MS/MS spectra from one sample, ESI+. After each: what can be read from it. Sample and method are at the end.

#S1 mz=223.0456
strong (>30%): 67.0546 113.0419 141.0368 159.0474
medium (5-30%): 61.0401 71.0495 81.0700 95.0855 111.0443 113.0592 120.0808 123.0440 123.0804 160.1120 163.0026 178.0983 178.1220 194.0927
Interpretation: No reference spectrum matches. Tentative formulas, best first: C8H15O3S2+ 0.33. RT = 0.7 min

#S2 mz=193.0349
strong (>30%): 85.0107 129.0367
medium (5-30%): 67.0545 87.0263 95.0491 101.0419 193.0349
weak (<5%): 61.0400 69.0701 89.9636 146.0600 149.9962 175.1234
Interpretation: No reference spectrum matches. Tentative formulas, best first: C7H13O2S2+ 0.60. If C7H13O2S2+: main product ions: 129.0367 C6H9OS+, 101.0419 C5H9S+, 95.0491 C6H7O+, 87.0263 C4H7S+, 85.0107 C4H5S+, 67.0545 C5H7+. RT = 0.8 min

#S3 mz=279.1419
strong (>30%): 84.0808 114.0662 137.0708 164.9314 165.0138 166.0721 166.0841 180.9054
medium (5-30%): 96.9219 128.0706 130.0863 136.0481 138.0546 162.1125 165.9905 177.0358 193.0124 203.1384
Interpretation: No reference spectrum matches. No confident formula. Low-mass fragments fit 162.1125 C7H16NO3+, 137.0708 C7H9N2O+, 130.0863 C6H12NO2+, 128.0706 C6H10NO2+, 114.0662 C4H8N3O+, 84.0808 C5H10N+. Possible markers: 84.0808 (lysine or pipecolate immonium). RT = 0.3 min

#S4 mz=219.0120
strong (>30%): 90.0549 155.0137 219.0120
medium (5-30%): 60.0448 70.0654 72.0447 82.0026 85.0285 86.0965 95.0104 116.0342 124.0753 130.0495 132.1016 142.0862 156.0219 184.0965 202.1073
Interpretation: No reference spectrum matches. No confident formula. Low-mass fragments fit 85.0285 C4H5O2+. RT = 0.6 min

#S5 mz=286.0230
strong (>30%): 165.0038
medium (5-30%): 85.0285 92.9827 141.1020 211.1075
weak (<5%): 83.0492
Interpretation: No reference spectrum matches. No confident formula. Low-mass fragments fit 85.0285 C4H5O2+. RT = 0.9 min

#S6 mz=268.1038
strong (>30%): 61.0400 62.0605 [C2H8NO+] 67.0545 [C5H7+] 95.0492 [C6H7O+ loss of C4H7N5O3] 120.0443 [C7H6NO+ loss of C3H8N4O3] 121.0286 [C7H5O2+ loss of C3H9N5O2] 136.0615 [C5H6N5+ loss of C5H8O4] 136.0752 [C8H10NO+ loss of C2H4N4O3] 143.0524 156.1019 [C8H14NO2+ loss of C2N4O2] 204.1051 207.0511 [C8H7N4O3+ loss of C2H7NO] 250.1430
medium (5-30%): 69.0701 [C5H9+ loss of C5H5N5O4] 88.0393 [C3H6NO2+ loss of C7H8N4O2] 95.0853 [C7H11+ loss of C3H3N5O4] 164.1070 186.0938
Interpretation: Tentative composition C10H14N5O4+. The call may need more than this one scan. Estimated probability 0.65. RT = 1.0 min.
Possible structures for C10H13N5O4 [M+H]+ (probability): Adenosine, Nc1ncnc2c1ncn2C1OC(CO)C(O)C1O 0.28 | something else 0.72

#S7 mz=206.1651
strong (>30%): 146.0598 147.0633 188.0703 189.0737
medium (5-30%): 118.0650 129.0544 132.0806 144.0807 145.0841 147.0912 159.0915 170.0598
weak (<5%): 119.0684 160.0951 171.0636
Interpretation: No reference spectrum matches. No confident formula. Low-mass fragments fit 147.0912 C9H11N2+, 132.0806 C9H10N+, 118.0650 C8H8N+. RT = 0.9 min

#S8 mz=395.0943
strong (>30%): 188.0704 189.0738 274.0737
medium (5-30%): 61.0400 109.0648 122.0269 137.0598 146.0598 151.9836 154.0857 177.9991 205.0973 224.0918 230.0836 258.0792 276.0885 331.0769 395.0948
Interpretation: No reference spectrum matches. No confident formula. Low-mass fragments fit 109.0648 C7H9O+. RT = 0.8 min

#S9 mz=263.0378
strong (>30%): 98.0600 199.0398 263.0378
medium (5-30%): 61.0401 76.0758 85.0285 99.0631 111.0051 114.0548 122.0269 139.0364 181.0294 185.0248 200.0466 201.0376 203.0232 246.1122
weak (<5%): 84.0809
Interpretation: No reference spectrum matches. No confident formula. Low-mass fragments fit 85.0285 C4H5O2+. RT = 0.7 min

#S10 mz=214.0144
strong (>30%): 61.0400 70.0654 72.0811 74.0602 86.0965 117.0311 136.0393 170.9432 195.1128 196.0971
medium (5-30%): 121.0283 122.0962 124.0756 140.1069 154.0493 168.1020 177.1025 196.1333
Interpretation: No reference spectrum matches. No confident formula. RT = 0.7 min

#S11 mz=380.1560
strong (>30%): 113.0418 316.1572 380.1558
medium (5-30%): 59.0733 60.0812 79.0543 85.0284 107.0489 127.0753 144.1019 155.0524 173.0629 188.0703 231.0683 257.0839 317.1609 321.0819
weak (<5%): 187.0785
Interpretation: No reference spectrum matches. No confident formula. Low-mass fragments fit 144.1019 C7H14NO2+, 127.0753 C7H11O2+, 85.0284 C4H5O2+, 79.0543 C6H7+, 60.0812 C3H10N+. Possible markers: 85.0284 (the acylcarnitine marker). RT = 0.9 min

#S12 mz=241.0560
strong (>30%): 83.0492 [C5H7O+ loss of C3H10O3S2] 87.0441 [C4H7O2+ loss of C4H10O2S2] 111.0440 [C6H7O2+ loss of C2H10O2S2] 113.0418 [C6H9S+ loss of C2H8O4S] 117.0368 [C5H9OS+ loss of C3H8O3S] 129.0545 [C6H9O3+ loss of C2H8OS2] 141.0367 [C7H9OS+ loss of CH8O3S] 159.0474 [C7H11O2S+ loss of CH6O2S] 193.0528 [C7H13O4S+ loss of CH4S]
medium (5-30%): 61.0110 [C2H5S+ loss of C6H12O4S] 67.0545 [C5H7+ loss of C3H10O4S2] 69.0338 [C4H5O+ loss of C4H12O3S2] 113.0593 [C6H9O2+ loss of C2H8O2S2] 123.0440 [C7H7O2+ loss of CH10O2S2] 165.0545 177.0578 [C7H13O3S+ loss of CH4OS] 194.1176 223.0955
Interpretation: Tentative composition C8H17O4S2+. Estimated probability 0.55. RT = 0.7 min

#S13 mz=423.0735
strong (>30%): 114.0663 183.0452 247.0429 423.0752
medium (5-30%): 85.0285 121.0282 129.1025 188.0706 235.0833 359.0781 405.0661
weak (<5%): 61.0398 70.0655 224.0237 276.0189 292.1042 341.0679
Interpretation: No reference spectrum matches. No confident formula. Losses from the precursor: C6H8O6 to 247.0429. Low-mass fragments fit 129.1025 C6H13N2O+, 114.0663 C4H8N3O+, 85.0285 C4H5O2+. RT = 0.8 min

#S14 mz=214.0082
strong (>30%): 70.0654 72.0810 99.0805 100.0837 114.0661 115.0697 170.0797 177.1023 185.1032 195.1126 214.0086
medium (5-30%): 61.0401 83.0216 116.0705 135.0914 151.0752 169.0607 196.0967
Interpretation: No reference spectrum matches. No confident formula. RT = 0.6 min

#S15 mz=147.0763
strong (>30%): 86.0601 [C4H8NO+ loss of CH3NO2]
medium (5-30%): 61.0110 84.0445 [C4H6NO+ loss of CH5NO2] 84.0808 87.0440 [C4H7O2+ loss of CH4N2O] 87.0633 104.0705 [C4H10NO2+ loss of HNCO] 119.0161 119.0490 130.0498 [C5H8NO3+ loss of NH3]
weak (<5%): 73.0109 101.0055 130.0861
Interpretation: [M+H]+ of C5H10N2O3; best candidate, uncertain: 4-Ureido-butyric acid, NC(=O)NCCCC(=O)O. Class: Carboxylic acids and derivatives. Estimated probability 0.65. RT = 0.4 min.
Possible structures for C5H10N2O3 [M+H]+ (probability): 4-Ureido-butyric acid, NC(=O)NCCCC(=O)O 0.65 | something else 0.35

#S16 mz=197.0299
strong (>30%): 87.0263 [C4H7S+ loss of C2H6O3S] 133.0317 [C5H9O2S+ loss of CH4OS]
medium (5-30%): 61.0110 [C2H5S+ loss of C4H8O3S] 75.0265 [C3H7S+ loss of C3H6O3S] 105.0368 [C4H9OS+ loss of C2H4O2S] 121.0283 149.0266 [C5H9O3S+ loss of CH4S]
weak (<5%): 85.0284 114.0661 179.0193 [C6H11O2S2+ loss of H2O]
Interpretation: Ion C6H13O3S2+, likely [M+H]+ of C6H12O3S2; structure open. Estimated probability 0.84. RT = 0.5 min

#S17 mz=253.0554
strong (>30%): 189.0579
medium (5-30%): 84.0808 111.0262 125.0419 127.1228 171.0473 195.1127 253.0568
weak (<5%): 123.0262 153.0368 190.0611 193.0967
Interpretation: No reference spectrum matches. No confident formula. RT = 0.4 min

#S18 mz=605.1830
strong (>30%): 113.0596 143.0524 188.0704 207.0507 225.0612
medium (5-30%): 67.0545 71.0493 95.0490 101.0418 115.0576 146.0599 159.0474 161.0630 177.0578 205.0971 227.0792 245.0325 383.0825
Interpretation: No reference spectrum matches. No confident formula. Low-mass fragments fit 113.0596 C6H9O2+, 95.0490 C6H7O+, 71.0493 C4H7O+, 67.0545 C5H7+. RT = 0.9 min

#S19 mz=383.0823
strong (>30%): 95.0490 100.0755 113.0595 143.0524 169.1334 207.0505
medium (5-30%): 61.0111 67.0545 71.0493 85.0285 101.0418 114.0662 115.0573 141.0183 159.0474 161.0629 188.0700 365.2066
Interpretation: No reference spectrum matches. No confident formula. Losses from the precursor: C6H8O6 to 207.0505. Low-mass fragments fit 169.1334 C9H17N2O+, 141.0183 C6H5O4+, 114.0662 C4H8N3O+, 113.0595 C6H9O2+, 100.0755 C5H10NO+, 95.0490 C6H7O+, 85.0285 C4H5O2+, 71.0493 C4H7O+, 67.0545 C5H7+. RT = 0.9 min

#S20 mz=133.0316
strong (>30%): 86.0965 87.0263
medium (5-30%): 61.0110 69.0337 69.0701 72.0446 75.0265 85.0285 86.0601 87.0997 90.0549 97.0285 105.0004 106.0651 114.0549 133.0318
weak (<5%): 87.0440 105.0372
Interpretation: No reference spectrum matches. No confident formula. Losses from the precursor: CH2O2 to 87.0263. Low-mass fragments fit 85.0285 C4H5O2+, 72.0446 C3H6NO+, 69.0701 C5H9+, 69.0337 C4H5O+. RT = 0.6 min

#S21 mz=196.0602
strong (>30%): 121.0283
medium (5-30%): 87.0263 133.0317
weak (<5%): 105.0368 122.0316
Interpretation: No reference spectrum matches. Tentative formulas, best first: C9H10NO4+ 0.74. Top candidate: [M+H]+ of C9H9NO4. Losses from the precursor: C2H5NO2 to 121.0283. RT = 0.6 min

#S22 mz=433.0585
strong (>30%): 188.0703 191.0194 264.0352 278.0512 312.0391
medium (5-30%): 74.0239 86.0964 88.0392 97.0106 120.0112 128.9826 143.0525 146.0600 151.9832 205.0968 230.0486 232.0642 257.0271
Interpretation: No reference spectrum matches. No confident formula. Losses from the precursor: C6H8O6 to 257.0271. Low-mass fragments fit 88.0392 C3H6NO2+, 86.0964 C5H12N+, 74.0239 C2H4NO2+. RT = 0.8 min

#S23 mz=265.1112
strong (>30%): 122.0712 [C6H8N3+ loss of C6H9NOS]
medium (5-30%): 80.9479 144.0477 [C6H10NOS+ loss of C6H7N3] 144.9920 152.0220 163.0025
weak (<5%): 81.0448 82.9450 136.0480
Interpretation: Tentative composition C12H17N4OS+. The call may need more than this one scan. Estimated probability 0.67. RT = 0.3 min

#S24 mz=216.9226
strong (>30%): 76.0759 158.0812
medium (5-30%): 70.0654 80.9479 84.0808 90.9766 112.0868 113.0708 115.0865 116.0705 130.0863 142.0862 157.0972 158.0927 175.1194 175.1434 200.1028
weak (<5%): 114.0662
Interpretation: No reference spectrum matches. No confident formula. RT = 0.3 min

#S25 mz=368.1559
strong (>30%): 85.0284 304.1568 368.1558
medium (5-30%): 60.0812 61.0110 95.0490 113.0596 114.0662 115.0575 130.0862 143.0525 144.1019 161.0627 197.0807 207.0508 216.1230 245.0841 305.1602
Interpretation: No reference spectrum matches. No confident formula. Low-mass fragments fit 144.1019 C7H14NO2+, 130.0862 C6H12NO2+, 114.0662 C4H8N3O+, 113.0596 C6H9O2+, 95.0490 C6H7O+, 85.0284 C4H5O2+, 60.0812 C3H10N+. Possible markers: 85.0284 (the acylcarnitine marker). RT = 0.9 min

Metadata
Sample origin: Homo sapiens
Instrument: Q Exactive
Sample metadata: clinical group: no diabetes, overweight; method: C18 RP-UHPLC, positive mode, Q Exactive; material: urine
Study: IIN - Seed Urine Data
Keywords: Urine, Diabetes, Human
